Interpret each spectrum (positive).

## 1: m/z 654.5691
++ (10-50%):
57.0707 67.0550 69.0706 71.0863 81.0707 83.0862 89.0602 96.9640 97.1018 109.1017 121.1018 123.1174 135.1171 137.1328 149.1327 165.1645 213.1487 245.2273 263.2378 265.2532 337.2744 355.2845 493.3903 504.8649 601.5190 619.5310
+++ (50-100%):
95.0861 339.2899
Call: Best ion formula, uncertain: C39H76NO6+. Retention time: 33.1 min. Energy setting: 27.5.
Annotated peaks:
57.0707: C4H9+
67.0550: C5H7+
69.0706: C5H9+
71.0863: C5H11+
81.0707: C6H9+
83.0862: C6H11+
95.0861: C7H11+
97.1018: C7H13+
109.1017: C8H13+
165.1645: C12H21+
213.1487: C12H21O3+
245.2273: C18H29+
263.2378: C18H31O+
265.2532: C18H33O+
337.2744: C21H37O3+
339.2899: C21H39O3+
619.5310: C39H71O5+ (H2O + NH3 lost)

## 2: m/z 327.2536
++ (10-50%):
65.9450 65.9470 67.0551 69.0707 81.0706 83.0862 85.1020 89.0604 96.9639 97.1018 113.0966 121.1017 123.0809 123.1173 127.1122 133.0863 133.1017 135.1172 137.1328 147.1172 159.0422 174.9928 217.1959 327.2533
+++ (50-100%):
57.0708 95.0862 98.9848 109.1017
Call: Best ion formula, uncertain: C19H35O4+. May be an in-source fragment. (p = 0.57) The spectrum may be mixed. Retention time: 33.1 min. Energy setting: 27.5.
Annotated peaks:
57.0708: C4H9+
67.0551: C5H7+
69.0707: C5H9+
81.0706: C6H9+
83.0862: C6H11+
85.1020: C6H13+
95.0862: C7H11+
97.1018: C7H13+
109.1017: C8H13+
113.0966: C7H13O+
123.0809: C8H11O+
127.1122: C8H15O+
133.1017: C10H13+ (C9H22O4 lost)
147.1172: C11H15+ (C8H20O4 lost)
217.1959: C16H25+ (C3H10O4 lost)
327.2533: C19H35O4+ (precursor)

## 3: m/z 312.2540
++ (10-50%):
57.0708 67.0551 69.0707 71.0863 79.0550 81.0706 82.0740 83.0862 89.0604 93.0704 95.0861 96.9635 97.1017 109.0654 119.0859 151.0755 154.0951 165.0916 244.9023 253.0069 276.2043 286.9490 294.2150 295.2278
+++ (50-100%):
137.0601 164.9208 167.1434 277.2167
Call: C18H34NO3+; most likely C18H30O3 as [M+NH4]+. No structure assigned. (p = 0.81) The spectrum may be mixed. Retention time: 33.1 min. Energy setting: 27.5.
Annotated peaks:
57.0708: C4H9+
67.0551: C5H7+
69.0707: C5H9+
71.0863: C5H11+
79.0550: C6H7+
81.0706: C6H9+
83.0862: C6H11+
93.0704: C7H9+
95.0861: C7H11+
97.1017: C7H13+
109.0654: C7H9O+
119.0859: C9H11+ (C9H23NO3 lost)
137.0601: C8H9O2+ (C10H25NO lost)
151.0755: C9H11O2+ (C9H23NO lost)
165.0916: C10H13O2+ (C8H21NO lost)
167.1434: C11H19O+ (C7H15NO2 lost)
277.2167: C18H29O2+ (H2O + NH3 lost)
295.2278: C18H31O3+ (NH3 lost)
Possible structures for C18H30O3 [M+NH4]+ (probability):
6-(5-octylfuran-2-yl)hexanoic acid, CCCCCCCCc1ccc(CCCCCC(=O)O)o1, p=0.15
3,4-Dimethyl-5-pentyl-2-furanheptanoic acid, CCCCCc1oc(CCCCCCC(=O)O)c(C)c1C, p=0.04
CCCCCCCc1oc(CCCCC(=O)O)c(C)c1C (in silico), p=0.03
other, p=0.78

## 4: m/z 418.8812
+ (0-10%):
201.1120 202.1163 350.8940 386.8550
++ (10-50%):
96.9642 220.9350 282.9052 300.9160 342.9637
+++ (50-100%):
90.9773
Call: Likely inorganic or metal-containing ion. (p = 0.80). Retention time: 33.1 min. Energy setting: 27.5.

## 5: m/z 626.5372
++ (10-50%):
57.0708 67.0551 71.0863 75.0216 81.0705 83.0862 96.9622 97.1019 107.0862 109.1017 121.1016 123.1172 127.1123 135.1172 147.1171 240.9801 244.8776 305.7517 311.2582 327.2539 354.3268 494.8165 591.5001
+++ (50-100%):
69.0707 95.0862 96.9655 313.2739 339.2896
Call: The ion is C37H72NO6+. Class: Glycerolipids. (p = 0.98). Retention time: 33.2 min. Energy setting: 27.5.
Annotated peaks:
57.0708: C4H9+
67.0551: C5H7+
69.0707: C5H9+
71.0863: C5H11+
81.0705: C6H9+
83.0862: C6H11+
95.0862: C7H11+
97.1019: C7H13+
107.0862: C8H11+
109.1017: C8H13+
127.1123: C8H15O+
147.1171: C11H15+
327.2539: C19H35O4+
591.5001: C37H67O5+ (H2O + NH3 lost)

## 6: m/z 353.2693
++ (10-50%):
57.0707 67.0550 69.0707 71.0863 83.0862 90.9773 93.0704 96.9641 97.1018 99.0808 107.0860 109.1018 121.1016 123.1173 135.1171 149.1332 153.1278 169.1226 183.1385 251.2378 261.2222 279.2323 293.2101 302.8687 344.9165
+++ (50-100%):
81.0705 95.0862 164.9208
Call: Best ion formula, uncertain: C21H37O4+. (p = 0.81). Retention time: 33.2 min. Energy setting: 27.5.
Annotated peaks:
57.0707: C4H9+
67.0550: C5H7+
69.0707: C5H9+
71.0863: C5H11+
81.0705: C6H9+
83.0862: C6H11+
93.0704: C7H9+
95.0862: C7H11+
97.1018: C7H13+
99.0808: C6H11O+
107.0860: C8H11+
109.1018: C8H13+
153.1278: C10H17O+
169.1226: C10H17O2+ (C11H20O2 lost)
183.1385: C11H19O2+ (C10H18O2 lost)
251.2378: C17H31O+ (C4H6O3 lost)
261.2222: C18H29O+ (C3H8O3 lost)
279.2323: C18H31O2+ (C3H6O2 lost)

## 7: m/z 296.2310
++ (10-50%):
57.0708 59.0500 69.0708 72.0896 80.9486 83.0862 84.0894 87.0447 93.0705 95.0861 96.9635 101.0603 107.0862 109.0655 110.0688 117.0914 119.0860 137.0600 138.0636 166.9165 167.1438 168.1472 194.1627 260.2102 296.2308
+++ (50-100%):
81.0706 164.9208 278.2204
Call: The ion is C18H31O3+. What was isolated is the M+1 isotope of that ion. Retention time: 33.2 min. Energy setting: 27.5.

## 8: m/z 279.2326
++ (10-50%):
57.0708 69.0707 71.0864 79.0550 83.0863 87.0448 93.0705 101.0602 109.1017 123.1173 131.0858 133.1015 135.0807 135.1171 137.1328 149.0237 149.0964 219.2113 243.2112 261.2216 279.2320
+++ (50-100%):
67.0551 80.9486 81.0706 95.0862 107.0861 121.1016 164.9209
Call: Best ion formula, uncertain: C18H31O2+. (p = 0.76). Retention time: 33.2 min. Energy setting: 27.5.
Annotated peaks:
57.0708: C4H9+
67.0551: C5H7+
69.0707: C5H9+
71.0864: C5H11+
79.0550: C6H7+
81.0706: C6H9+ (C12H22O2 lost)
83.0863: C6H11+ (C12H20O2 lost)
87.0448: C4H7O2+ (C14H24 lost)
93.0705: C7H9+ (C11H22O2 lost)
95.0862: C7H11+ (C11H20O2 lost)
101.0602: C5H9O2+ (C13H22 lost)
107.0861: C8H11+ (C10H20O2 lost)
109.1017: C8H13+ (C10H18O2 lost)
131.0858: C10H11+ (C8H20O2 lost)
133.1015: C10H13+ (C8H18O2 lost)
135.0807: C9H11O+ (C9H20O lost)
149.0964: C10H13O+ (C8H18O lost)
219.2113: C16H27+ (C2H4O2 lost)
243.2112: C18H27+ (2 H2O lost)
261.2216: C18H29O+ (H2O lost)
279.2320: C18H31O2+ (precursor)

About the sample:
Organism or sample type: Homo sapiens
Mass spectrometer: Thermo Q Exactive Orbitrap
Study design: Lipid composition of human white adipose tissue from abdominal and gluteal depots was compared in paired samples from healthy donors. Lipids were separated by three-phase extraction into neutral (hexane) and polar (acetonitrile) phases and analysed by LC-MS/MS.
Extract: hexane phase (neutral lipids)
Clinical group: healthy
Material: adipose tissue
This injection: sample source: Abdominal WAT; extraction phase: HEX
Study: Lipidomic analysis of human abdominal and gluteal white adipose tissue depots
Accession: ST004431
